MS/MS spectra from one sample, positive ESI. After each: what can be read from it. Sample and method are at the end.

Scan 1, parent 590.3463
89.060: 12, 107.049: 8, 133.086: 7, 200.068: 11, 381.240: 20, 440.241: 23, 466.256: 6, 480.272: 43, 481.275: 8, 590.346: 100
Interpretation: Tentative formulas, best first: C29H53NO9P+ (88% of fragment height). If right, neutral C29H52NO9P, [M+H]+. If C29H53NO9P+: fragments: 480.272 C22H43NO8P+, 466.256 C21H41NO8P+, 440.241 C19H39NO8P+, 381.240 C18H38O6P+, 200.068 C5H15NO5P+, 133.086 C6H13O3+, 107.049 C7H7O+, 89.060 C4H9O2+. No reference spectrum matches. It comes off at 408 s.

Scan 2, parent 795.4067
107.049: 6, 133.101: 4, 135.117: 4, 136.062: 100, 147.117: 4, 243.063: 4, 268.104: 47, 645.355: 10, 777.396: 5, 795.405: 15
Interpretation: By mass alone: 136.062 C5H6N5+, 107.049 C7H7O+. Commonly read as 136.062 (protonated adenine), though other structures fit. Formula: undetermined. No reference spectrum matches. It comes off at 409 s.

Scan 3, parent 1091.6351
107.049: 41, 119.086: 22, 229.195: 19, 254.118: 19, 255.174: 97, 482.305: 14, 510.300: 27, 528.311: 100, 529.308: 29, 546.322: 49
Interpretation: By mass alone: 119.086 C9H11+, 107.049 C7H7O+. Formula: undetermined. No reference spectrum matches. It comes off at 414 s.

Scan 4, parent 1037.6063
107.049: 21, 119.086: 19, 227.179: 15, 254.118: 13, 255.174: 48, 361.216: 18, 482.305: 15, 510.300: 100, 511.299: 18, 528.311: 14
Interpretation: By mass alone: 119.086 C9H11+, 107.049 C7H7O+. Formula: undetermined. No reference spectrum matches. It comes off at 415 s.

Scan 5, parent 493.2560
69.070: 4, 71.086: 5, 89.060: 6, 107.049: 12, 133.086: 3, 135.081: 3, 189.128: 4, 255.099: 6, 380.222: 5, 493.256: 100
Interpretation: Best ion formula, uncertain: C28H38NaO6+. It comes off at 415 s.
Peak assignments: 493.256: precursor | 255.099: C14H16NaO3+ | 189.128: C13H17O+ | 135.081: C9H11O+ | 107.049: C7H7O+ | 71.086: C5H11+ | 69.070: C5H9+

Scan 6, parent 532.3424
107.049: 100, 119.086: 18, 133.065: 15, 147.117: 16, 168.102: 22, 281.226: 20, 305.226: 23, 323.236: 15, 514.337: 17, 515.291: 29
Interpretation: Tentative formulas, best first: C34H46NO4+ (89% of fragment height). If C34H46NO4+: main product ions: 323.236 C23H31O+, 305.226 C23H29+, 281.226 C21H29+, 168.102 C9H14NO2+, 147.117 C11H15+, 133.065 C9H9O+, 119.086 C9H11+, 107.049 C7H7O+. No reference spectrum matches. It comes off at 416 s.

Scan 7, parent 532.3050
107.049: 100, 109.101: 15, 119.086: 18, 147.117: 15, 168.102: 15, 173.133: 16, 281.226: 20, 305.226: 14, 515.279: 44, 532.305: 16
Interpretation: Ion C33H42NO5+, likely [M+H]+ of C33H41NO5; structure open. It comes off at 419 s.
Peak assignments: 532.305: precursor | 515.279: C33H39O5+ (NH3 lost) | 305.226: C23H29+ | 281.226: C21H29+ | 173.133: C13H17+ | 168.102: C9H14NO2+ | 147.117: C11H15+ | 119.086: C9H11+ | 109.101: C8H13+ | 107.049: C7H7O+

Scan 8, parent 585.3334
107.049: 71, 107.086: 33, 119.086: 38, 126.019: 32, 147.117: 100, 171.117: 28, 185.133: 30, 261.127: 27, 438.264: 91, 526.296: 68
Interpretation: Best ion formula, uncertain: C36H45N2O5+. This ion alone may not settle the call. It comes off at 425 s.
Peak assignments: 526.296: C34H40NO4+ (C2H5NO lost) | 438.264: C27H36NO4+ (C9H9NO lost) | 261.127: C19H17O+ | 185.133: C14H17+ | 171.117: C13H15+ | 147.117: C11H15+ | 126.019: C5H4NO3+ | 119.086: C9H11+ | 107.086: C8H11+ | 107.049: C7H7O+

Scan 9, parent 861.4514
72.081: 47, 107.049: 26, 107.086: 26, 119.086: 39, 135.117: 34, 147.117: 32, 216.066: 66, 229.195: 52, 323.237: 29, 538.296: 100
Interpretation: By mass alone: 147.117 C11H15+, 135.117 C10H15+, 119.086 C9H11+, 107.086 C8H11+, 107.049 C7H7O+, 72.081 C4H10N+. Formula: undetermined. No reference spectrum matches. It comes off at 427 s.

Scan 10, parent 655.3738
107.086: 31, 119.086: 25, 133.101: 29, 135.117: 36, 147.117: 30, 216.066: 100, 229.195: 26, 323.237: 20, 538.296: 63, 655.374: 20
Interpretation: By mass alone: 147.117 C11H15+, 135.117 C10H15+, 133.101 C10H13+, 119.086 C9H11+, 107.086 C8H11+. Tentative formulas, best first: C40H51N2O6+ (96% of fragment height). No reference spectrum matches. It comes off at 430 s.

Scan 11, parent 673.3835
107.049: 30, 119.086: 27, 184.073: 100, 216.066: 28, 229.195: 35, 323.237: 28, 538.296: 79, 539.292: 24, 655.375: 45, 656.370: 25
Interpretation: Neutral losses: H2O to 655.375. By mass alone: 119.086 C9H11+, 107.049 C7H7O+. Tentative formulas, best first: C40H53N2O7+ (95% of fragment height). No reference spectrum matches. It comes off at 431 s.

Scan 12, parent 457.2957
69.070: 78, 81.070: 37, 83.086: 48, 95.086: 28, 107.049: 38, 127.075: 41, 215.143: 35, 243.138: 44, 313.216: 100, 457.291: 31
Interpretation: Ion C28H41O5+, likely [M+H]+ of C28H40O5; structure open. Class: Prenol lipids. It comes off at 432 s.
Peak assignments: 457.291: precursor | 313.216: C21H29O2+ (C7H12O3 lost) | 243.138: C16H19O2+ | 215.143: C15H19O+ | 127.075: C7H11O2+ | 107.049: C7H7O+ | 95.086: C7H11+ | 83.086: C6H11+ | 81.070: C6H9+ | 69.070: C5H9+

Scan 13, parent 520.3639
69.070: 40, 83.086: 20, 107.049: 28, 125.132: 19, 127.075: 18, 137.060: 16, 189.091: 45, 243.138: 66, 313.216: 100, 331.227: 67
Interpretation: Best ion formula, uncertain: C30H50NO6+. A better scan would help confirm this. It comes off at 434 s.
Peak assignments: 331.227: C21H31O3+ (C9H19NO3 lost) | 313.216: C21H29O2+ | 243.138: C16H19O2+ | 189.091: C12H13O2+ | 137.060: C8H9O2+ | 127.075: C7H11O2+ | 125.132: C9H17+ | 107.049: C7H7O+ | 83.086: C6H11+ | 69.070: C5H9+

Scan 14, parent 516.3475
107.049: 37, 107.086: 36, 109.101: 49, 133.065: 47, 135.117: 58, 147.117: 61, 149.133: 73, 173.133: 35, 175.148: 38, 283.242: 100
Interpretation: Tentative formulas, best first: C34H46NO3+ (96% of fragment height). If C34H46NO3+: peaks explained: 283.242 C21H31+, 175.148 C13H19+, 173.133 C13H17+, 149.133 C11H17+, 147.117 C11H15+, 135.117 C10H15+, 133.065 C9H9O+, 109.101 C8H13+, 107.086 C8H11+, 107.049 C7H7O+. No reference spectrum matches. It comes off at 436 s.

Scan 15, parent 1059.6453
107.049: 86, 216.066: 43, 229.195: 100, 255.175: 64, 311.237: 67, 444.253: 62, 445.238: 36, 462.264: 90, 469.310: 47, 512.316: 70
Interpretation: Best ion formula, uncertain: C68H87N2O8+. This ion alone may not settle the call. It comes off at 437 s.
Peak assignments: 512.316: C34H42NO3+ | 469.310: C33H41O2+ | 462.264: C29H36NO4+ | 445.238: C29H33O4+ | 444.253: C29H34NO3+ | 311.237: C22H31O+ | 255.175: C18H23O+ | 229.195: C17H25+ | 216.066: C12H10NO3+ | 107.049: C7H7O+

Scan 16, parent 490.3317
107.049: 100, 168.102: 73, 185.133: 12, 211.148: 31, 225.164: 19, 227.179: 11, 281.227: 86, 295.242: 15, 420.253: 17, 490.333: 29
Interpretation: Tentative formulas, best first: C32H44NO3+ (93% of fragment height). If right, neutral C32H43NO3, [M+H]+. If C32H44NO3+: peaks explained: 420.253 C27H34NO3+, 295.242 C22H31+, 281.227 C21H29+, 227.179 C17H23+, 225.164 C17H21+, 211.148 C16H19+, 185.133 C14H17+, 168.102 C9H14NO2+, 107.049 C7H7O+. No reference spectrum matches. It comes off at 441 s.

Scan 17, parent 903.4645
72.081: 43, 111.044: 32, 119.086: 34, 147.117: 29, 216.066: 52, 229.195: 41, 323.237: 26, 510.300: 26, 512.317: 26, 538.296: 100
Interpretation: By mass alone: 147.117 C11H15+, 119.086 C9H11+, 111.044 C6H7O2+, 72.081 C4H10N+. Formula: undetermined. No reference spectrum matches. It comes off at 446 s.

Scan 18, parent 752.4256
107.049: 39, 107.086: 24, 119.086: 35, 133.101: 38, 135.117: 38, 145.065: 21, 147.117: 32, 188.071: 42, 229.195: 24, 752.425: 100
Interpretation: By mass alone: 147.117 C11H15+, 135.117 C10H15+, 133.101 C10H13+, 119.086 C9H11+, 107.086 C8H11+, 107.049 C7H7O+. Formula: undetermined. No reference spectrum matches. It comes off at 447 s.

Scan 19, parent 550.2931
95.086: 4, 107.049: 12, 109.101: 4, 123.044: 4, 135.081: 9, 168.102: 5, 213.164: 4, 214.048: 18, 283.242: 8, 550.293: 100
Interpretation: Best ion formula, uncertain: C34H41NNaO4+. This ion alone may not settle the call. It comes off at 449 s.
Peak assignments: 550.293: precursor | 283.242: C21H31+ | 214.048: C10H9NNaO3+ | 213.164: C16H21+ | 168.102: C9H14NO2+ | 135.081: C9H11O+ | 123.044: C7H7O2+ | 109.101: C8H13+ | 107.049: C7H7O+ | 95.086: C7H11+

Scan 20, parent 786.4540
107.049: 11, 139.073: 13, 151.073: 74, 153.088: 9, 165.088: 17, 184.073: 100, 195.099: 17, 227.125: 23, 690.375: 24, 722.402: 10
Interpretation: By mass alone: 107.049 C7H7O+. Formula: undetermined. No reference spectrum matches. It comes off at 459 s.

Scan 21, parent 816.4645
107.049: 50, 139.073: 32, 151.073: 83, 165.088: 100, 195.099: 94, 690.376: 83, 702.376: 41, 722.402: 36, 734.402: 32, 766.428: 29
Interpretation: By mass alone: 107.049 C7H7O+. Formula: undetermined. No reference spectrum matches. It comes off at 460 s.

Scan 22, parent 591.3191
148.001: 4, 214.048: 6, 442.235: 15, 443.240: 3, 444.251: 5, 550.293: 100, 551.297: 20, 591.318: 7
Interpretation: Tentative formulas, best first: C36H44N2NaO4+ (80% of fragment height). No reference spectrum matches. It comes off at 462 s.

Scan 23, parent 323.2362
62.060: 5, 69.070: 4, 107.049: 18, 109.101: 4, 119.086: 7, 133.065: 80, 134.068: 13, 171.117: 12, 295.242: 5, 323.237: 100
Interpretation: Tentative formulas, best first: C23H31O+ (89% of fragment height). If C23H31O+: peaks explained: 295.242 C22H31+, 171.117 C13H15+, 133.065 C9H9O+, 119.086 C9H11+, 109.101 C8H13+, 107.049 C7H7O+, 69.070 C5H9+. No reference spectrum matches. It comes off at 465 s.

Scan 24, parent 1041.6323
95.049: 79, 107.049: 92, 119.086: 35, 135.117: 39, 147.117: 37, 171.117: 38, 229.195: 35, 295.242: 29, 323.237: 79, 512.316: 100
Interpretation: By mass alone: 171.117 C13H15+, 147.117 C11H15+, 135.117 C10H15+, 119.086 C9H11+, 107.049 C7H7O+, 95.049 C6H7O+. Formula: undetermined. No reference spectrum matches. It comes off at 466 s.

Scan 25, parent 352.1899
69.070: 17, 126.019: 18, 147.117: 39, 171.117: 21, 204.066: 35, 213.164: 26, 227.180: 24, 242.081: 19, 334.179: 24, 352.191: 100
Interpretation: Best ion formula, uncertain: C22H26NO3+. It comes off at 467 s.
Peak assignments: 352.191: precursor | 334.179: C22H24NO2+ (H2O lost) | 242.081: C14H12NO3+ (C8H14 lost) | 227.180: C17H23+ (C5H3NO3 lost) | 213.164: C16H21+ (C6H5NO3 lost) | 204.066: C11H10NO3+ (C11H16 lost) | 171.117: C13H15+ (C9H11NO3 lost) | 147.117: C11H15+ | 126.019: C5H4NO3+ | 69.070: C5H9+

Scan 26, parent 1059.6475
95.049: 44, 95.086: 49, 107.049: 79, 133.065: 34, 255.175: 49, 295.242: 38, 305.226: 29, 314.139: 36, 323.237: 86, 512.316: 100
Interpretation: Best ion formula, uncertain: C68H87N2O8+. This ion alone may not settle the call. It comes off at 467 s.
Peak assignments: 512.316: C34H42NO3+ | 323.237: C23H31O+ | 314.139: C18H20NO4+ | 305.226: C23H29+ | 295.242: C22H31+ | 255.175: C18H23O+ | 133.065: C9H9O+ | 107.049: C7H7O+ | 95.086: C7H11+ | 95.049: C6H7O+

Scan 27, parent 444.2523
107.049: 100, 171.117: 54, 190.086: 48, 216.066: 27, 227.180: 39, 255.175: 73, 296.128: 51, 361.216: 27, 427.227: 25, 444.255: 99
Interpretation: Neutral losses: NH3 to 427.227. Tentative formulas, best first: C21H38N3O5S+ (97% of fragment height); C29H34NO3+ (97% of fragment height). If right, neutral C21H37N3O5S, [M+H]+. If C21H38N3O5S+: fragment formulas: 427.227 C21H35N2O5S+, 361.216 C17H33N2O4S+, 296.128 C10H22N3O5S+, 255.175 C18H23O+, 227.180 C17H23+, 190.086 C11H12NO2+, 171.117 C13H15+, 107.049 C7H7O+. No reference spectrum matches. It comes off at 468 s.

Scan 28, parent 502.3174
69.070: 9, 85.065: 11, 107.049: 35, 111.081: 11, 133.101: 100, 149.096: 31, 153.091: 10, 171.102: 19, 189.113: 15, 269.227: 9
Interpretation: [M+NH4]+ of C29H40O6, probably CCCc1ccc(C2OC(C(O)CO)C3OC(c4ccc(CCC)cc4)OC(CCC)C3O2)cc1. It comes off at 470 s.
Peak assignments: 269.227: C20H29+ | 189.113: C9H17O4+ | 171.102: C9H15O3+ | 153.091: C9H13O2+ | 149.096: C10H13O+ | 133.101: C10H13+ | 111.081: C7H11O+ | 107.049: C7H7O+ | 85.065: C5H9O+ | 69.070: C5H9+
Ranked candidates for C29H40O6 [M+NH4]+: CCCc1ccc(C2OC(C(O)CO)C3OC(c4ccc(CCC)cc4)OC(CCC)C3O2)cc1 (75%) | something else (25%)

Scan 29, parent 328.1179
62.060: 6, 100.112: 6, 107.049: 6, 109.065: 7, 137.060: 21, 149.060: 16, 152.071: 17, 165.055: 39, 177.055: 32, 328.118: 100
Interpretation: Ion C18H18NO5+, likely [M+H]+ of C18H17NO5; structure open. It comes off at 479 s.
Peak assignments: 328.118: precursor | 177.055: C10H9O3+ (C8H9NO2 lost) | 165.055: C9H9O3+ (C9H9NO2 lost) | 152.071: C8H10NO2+ (C10H8O3 lost) | 149.060: C9H9O2+ (C9H9NO3 lost) | 137.060: C8H9O2+ (C10H9NO3 lost) | 109.065: C7H9O+ | 107.049: C7H7O+ | 62.060: C2H8NO+

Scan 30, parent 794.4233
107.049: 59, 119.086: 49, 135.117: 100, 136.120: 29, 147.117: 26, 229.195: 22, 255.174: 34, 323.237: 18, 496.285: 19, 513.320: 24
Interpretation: By mass alone: 147.117 C11H15+, 135.117 C10H15+, 119.086 C9H11+, 107.049 C7H7O+. Formula: undetermined. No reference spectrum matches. It comes off at 483 s.

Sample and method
Source: Alternaria
MS platform: Q Exactive
Sample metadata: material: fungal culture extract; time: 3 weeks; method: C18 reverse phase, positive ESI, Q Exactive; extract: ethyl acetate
Dataset: Chemical and Genetic Fungal Diversity
MassIVE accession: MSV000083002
